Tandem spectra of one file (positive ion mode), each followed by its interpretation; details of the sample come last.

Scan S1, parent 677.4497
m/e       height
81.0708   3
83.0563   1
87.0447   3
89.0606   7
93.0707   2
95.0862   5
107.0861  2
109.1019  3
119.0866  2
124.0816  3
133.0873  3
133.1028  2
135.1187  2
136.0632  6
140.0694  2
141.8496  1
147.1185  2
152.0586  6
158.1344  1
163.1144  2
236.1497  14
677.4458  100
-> Best ion formula, uncertain: C33H66NaO12+. Another ion of the same compound would help confirm this. Elutes at 4.9 min.

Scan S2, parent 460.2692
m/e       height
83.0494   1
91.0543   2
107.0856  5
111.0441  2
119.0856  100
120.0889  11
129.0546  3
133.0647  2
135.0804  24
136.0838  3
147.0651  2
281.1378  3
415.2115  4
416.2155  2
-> Best ion formula, uncertain: C26H38NO6+. A better scan would help confirm this. Estimated probability 0.75. Elutes at 4.8 min.
Assigned peaks: 107.0856 = C8H11+; 119.0856 = C9H11+; 135.0804 = C9H11O+; 415.2115 = C24H31O6+

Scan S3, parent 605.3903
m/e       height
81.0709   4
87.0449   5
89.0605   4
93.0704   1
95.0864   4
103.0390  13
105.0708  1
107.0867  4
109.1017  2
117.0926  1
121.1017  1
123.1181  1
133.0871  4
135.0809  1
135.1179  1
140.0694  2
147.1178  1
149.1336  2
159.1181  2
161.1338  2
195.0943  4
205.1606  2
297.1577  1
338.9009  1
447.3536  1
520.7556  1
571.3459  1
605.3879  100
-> Low-mass fragments fit 149.1336 C11H17+, 147.1178 C11H15+, 135.1179 C10H15+, 121.1017 C9H13+, 109.1017 C8H13+, 107.0867 C8H11+, 105.0708 C8H9+, 103.0390 C4H7O3+, 95.0864 C7H11+, 93.0704 C7H9+, 89.0605 C4H9O2+, 87.0449 C4H7O2+, 81.0709 C6H9+. Elutes at 4.9 min.

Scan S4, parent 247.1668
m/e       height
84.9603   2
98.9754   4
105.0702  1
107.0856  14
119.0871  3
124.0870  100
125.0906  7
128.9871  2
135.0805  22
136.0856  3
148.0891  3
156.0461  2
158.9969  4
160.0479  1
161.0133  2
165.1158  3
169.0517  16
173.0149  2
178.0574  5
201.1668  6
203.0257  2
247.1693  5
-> Best ion formula, uncertain: C12H19N6+. The call may need more than this one scan. Estimated probability 0.58. Elutes at 4.8 min.
Assigned peaks: 107.0856 = C8H11+; 124.0870 = C6H10N3+; 247.1693 = C12H19N6+ (precursor)

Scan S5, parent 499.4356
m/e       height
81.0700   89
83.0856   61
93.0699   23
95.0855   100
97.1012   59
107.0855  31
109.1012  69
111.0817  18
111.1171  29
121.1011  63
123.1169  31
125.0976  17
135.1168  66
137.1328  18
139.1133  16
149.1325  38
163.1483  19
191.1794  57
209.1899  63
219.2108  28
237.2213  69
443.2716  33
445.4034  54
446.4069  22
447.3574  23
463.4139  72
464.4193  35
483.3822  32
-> Likely formula C30H58O5 ([M+H]+, ion C30H59O5+). A better scan would help confirm this. Estimated probability 0.75. Elutes at 6.1 min.
Assigned peaks: 81.0700 = C6H9+; 83.0856 = C6H11+; 93.0699 = C7H9+; 95.0855 = C7H11+; 97.1012 = C7H13+; 107.0855 = C8H11+; 109.1012 = C8H13+; 111.1171 = C8H15+; 121.1011 = C9H13+; 123.1169 = C9H15+; 135.1168 = C10H15+; 137.1328 = C10H17+; 149.1325 = C11H17+; 163.1483 = C12H19+; 191.1794 = C14H23+; 209.1899 = C14H25O+; 219.2108 = C16H27+; 237.2213 = C16H29O+; 445.4034 = C30H53O2+; 463.4139 = C30H55O3+

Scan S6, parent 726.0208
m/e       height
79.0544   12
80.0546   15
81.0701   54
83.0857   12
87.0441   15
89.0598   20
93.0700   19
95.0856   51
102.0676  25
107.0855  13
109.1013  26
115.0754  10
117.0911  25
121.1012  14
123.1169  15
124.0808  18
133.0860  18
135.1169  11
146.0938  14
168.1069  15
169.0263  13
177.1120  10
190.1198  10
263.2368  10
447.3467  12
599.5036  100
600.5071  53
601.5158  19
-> Low-mass fragments fit 135.1169 C10H15+, 123.1169 C9H15+, 121.1012 C9H13+, 109.1013 C8H13+, 107.0855 C8H11+, 95.0856 C7H11+, 93.0700 C7H9+, 89.0598 C4H9O2+, 87.0441 C4H7O2+, 83.0857 C6H11+, 81.0701 C6H9+, 79.0544 C6H7+. Elutes at 6.1 min.

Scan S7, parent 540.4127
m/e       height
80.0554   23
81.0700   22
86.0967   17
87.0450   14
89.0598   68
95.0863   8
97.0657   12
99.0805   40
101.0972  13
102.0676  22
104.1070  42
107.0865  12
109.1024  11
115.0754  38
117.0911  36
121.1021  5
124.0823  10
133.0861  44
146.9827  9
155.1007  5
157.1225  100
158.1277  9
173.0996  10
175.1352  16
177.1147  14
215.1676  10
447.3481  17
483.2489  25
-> Ion formula C27H58NO9+; adduct and structure open. Likely class: Organooxygen compounds. A better scan would help confirm this. Estimated probability 0.97. Elutes at 5.0 min.
Assigned peaks: 81.0700 = C6H9+; 87.0450 = C4H7O2+; 89.0598 = C4H9O2+; 95.0863 = C7H11+; 97.0657 = C6H9O+; 99.0805 = C6H11O+; 101.0972 = C6H13O+; 107.0865 = C8H11+; 109.1024 = C8H13+; 115.0754 = C6H11O2+; 117.0911 = C6H13O2+; 121.1021 = C9H13+; 133.0861 = C6H13O3+; 157.1225 = C9H17O2+; 175.1352 = C12H17N+•; 177.1147 = C11H15NO+•

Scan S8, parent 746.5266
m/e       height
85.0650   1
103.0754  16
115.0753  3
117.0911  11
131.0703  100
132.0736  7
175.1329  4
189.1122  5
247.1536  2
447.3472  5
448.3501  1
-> Likely formula C36H72O14 ([M+NH4]+, ion C36H76NO14+). Estimated probability 0.74. Elutes at 4.9 min.
Assigned peaks: 103.0754 = C5H11O2+; 117.0911 = C6H13O2+; 131.0703 = C6H11O3+; 189.1122 = C9H17O4+
Possible structures for C36H72O14 [M+NH4]+ (probability): 0.10 CC(O)COC(C)COC(C)COC(C)COC(C)COC(C)COC(C)COC(C)COC(C)COC(C)COC(C)COC(C)C(=O)O (in silico); 0.05 CC(O)COC(C)COC(C)COC(C)COC(C)COC(C)COC(C)COC(C)COC(C)COC(C)COC(C)COCCC(=O)O; 0.85 not listed

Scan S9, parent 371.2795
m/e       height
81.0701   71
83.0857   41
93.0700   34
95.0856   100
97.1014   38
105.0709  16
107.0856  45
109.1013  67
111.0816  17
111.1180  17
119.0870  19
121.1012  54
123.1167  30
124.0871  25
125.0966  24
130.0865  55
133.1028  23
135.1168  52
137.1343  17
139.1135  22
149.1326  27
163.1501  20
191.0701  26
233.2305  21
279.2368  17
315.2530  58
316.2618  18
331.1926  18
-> Low-mass fragments fit 149.1326 C11H17+, 135.1168 C10H15+, 125.0966 C8H13O+, 123.1167 C9H15+, 121.1012 C9H13+, 111.0816 C7H11O+, 109.1013 C8H13+, 107.0856 C8H11+, 105.0709 C8H9+, 97.1014 C7H13+, 95.0856 C7H11+, 93.0700 C7H9+, 83.0857 C6H11+, 81.0701 C6H9+. Elutes at 5.1 min.

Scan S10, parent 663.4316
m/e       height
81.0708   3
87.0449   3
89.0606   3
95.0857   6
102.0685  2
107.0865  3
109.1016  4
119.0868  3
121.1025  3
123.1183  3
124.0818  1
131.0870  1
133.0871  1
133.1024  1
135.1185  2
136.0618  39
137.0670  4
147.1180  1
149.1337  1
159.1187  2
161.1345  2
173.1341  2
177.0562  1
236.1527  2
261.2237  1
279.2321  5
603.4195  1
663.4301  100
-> Best ion formula, uncertain: C32H64NaO12+. Another ion of the same compound would help confirm this. Elutes at 5.1 min.

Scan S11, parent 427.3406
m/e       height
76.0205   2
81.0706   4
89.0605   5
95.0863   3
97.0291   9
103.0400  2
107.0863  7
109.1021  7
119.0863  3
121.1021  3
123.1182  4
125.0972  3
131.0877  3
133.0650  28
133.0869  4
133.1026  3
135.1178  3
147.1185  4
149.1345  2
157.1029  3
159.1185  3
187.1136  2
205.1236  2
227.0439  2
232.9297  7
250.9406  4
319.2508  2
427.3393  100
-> Low-mass fragments fit 135.1178 C10H15+, 133.0869 C6H13O3+, 125.0972 C8H13O+, 121.1021 C9H13+, 119.0863 C9H11+, 109.1021 C8H13+, 107.0863 C8H11+, 97.0291 C5H5O2+, 95.0863 C7H11+, 89.0605 C4H9O2+, 81.0706 C6H9+. Candidate ion formulas, none certain: C25H47O5+ (65% of fragment height). Elutes at 4.6 min.

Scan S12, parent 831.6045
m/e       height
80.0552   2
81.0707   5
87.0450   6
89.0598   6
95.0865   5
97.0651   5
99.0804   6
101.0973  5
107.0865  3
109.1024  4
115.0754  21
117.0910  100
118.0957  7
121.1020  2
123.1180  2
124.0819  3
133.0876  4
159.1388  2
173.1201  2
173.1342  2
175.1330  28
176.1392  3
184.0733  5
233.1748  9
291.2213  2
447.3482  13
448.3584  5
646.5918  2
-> Likely CC(O)COC(C)COC(C)COC(C)COC(C)COC(C)COC(C)COC(C)COC(C)COC(C)COC(C)COC(C)COC(C)COC(C)CO (C42H86O15, [M+H]+). Likely class: Organooxygen compounds. Estimated probability 0.75. Elutes at 5.2 min.
Assigned peaks: 81.0707 = C6H9+; 87.0450 = C4H7O2+; 89.0598 = C4H9O2+ from *COC(C)CO; 95.0865 = C7H11+; 97.0651 = C6H9O+; 99.0804 = C6H11O+; 115.0754 = C6H11O2+; 117.0910 = C6H13O2+; 175.1330 = C9H19O3+; 233.1748 = C12H25O4+; 447.3482 = C28H47O4+
Possible structures for C42H86O15 [M+H]+ (probability): 0.75 CC(O)COC(C)COC(C)COC(C)COC(C)COC(C)COC(C)COC(C)COC(C)COC(C)COC(C)COC(C)COC(C)COC(C)CO; 0.25 not listed

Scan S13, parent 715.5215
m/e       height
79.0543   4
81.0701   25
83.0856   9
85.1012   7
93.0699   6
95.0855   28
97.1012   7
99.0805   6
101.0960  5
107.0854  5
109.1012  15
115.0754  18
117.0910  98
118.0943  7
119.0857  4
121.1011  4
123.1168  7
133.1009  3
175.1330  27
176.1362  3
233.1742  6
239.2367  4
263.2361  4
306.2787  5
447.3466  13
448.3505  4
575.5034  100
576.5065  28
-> Ion formula C36H75O13+; adduct and structure open. Likely class: Organooxygen compounds. A better scan would help confirm this. Estimated probability 0.97. Elutes at 4.9 min.
Assigned peaks: 79.0543 = C6H7+; 81.0701 = C6H9+; 83.0856 = C6H11+; 85.1012 = C6H13+; 93.0699 = C7H9+; 95.0855 = C7H11+; 97.1012 = C7H13+; 99.0805 = C6H11O+; 101.0960 = C6H13O+; 107.0854 = C8H11+; 109.1012 = C8H13+; 115.0754 = C6H11O2+; 117.0910 = C6H13O2+; 121.1011 = C9H13+; 123.1168 = C9H15+; 175.1330 = C9H19O3+; 233.1742 = C12H25O4+; 239.2367 = C16H31O+

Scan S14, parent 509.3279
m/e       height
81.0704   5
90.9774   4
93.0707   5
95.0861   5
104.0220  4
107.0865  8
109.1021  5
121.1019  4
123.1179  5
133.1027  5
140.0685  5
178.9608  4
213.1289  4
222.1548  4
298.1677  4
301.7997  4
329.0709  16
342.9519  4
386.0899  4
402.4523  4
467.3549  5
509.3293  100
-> Best ion formula, uncertain: C32H45O5+. A better scan would help confirm this. Elutes at 4.6 min.

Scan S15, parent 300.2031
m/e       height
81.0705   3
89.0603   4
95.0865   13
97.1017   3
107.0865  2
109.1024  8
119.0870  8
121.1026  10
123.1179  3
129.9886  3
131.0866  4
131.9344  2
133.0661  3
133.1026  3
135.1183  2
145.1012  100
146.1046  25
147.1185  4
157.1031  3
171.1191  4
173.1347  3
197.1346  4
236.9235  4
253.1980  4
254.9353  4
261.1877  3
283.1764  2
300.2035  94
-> Best ion formula, uncertain: C13H26N5O3+. The call may need more than this one scan. Estimated probability 0.68. Elutes at 4.6 min.
Assigned peaks: 95.0865 = C7H11+; 131.0866 = C10H11+; 300.2035 = C13H26N5O3+ (precursor)

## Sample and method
Organism or sample type: Zea mays
MS platform: Q-Exactive
Preparation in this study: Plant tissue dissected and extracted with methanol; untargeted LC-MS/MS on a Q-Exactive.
This injection: treatment: untreated control; extract: methanol; material: corn plant tissue
Dataset: Corn-Bacillus Interaction V
